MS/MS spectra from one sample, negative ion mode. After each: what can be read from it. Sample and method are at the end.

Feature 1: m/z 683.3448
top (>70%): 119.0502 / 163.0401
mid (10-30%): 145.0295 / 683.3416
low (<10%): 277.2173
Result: Candidate ion formulas, none certain: C38H51O11- (score 0.55, explains 100%). Top candidate: [M-H]- of C38H52O11. Assuming C38H51O11-: fragment formulas: 277.2173 C18H29O2-, 163.0401 C9H7O3-, 145.0295 C9H5O2-, 119.0502 C8H7O-. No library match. Energy setting: 27.5.

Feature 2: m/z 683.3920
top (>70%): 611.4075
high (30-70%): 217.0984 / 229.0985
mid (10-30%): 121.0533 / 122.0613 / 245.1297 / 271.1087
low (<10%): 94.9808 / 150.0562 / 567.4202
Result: Small ions: 122.0613 C7H8NO-. Candidate ion formulas, none certain: C38H55N2O9- (score 0.30, explains 87%). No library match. Energy setting: 27.5.

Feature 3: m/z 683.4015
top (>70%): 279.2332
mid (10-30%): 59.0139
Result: Best ion formula, uncertain: C36H59O12-. Estimated probability 0.51. Energy setting: 27.5.
Annotated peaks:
m/z 59.0139 C2H3O2-
m/z 279.2332 C18H31O2-

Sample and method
Source given for the study: Coptis chinensis
Acquired on: Q Exactive
Project: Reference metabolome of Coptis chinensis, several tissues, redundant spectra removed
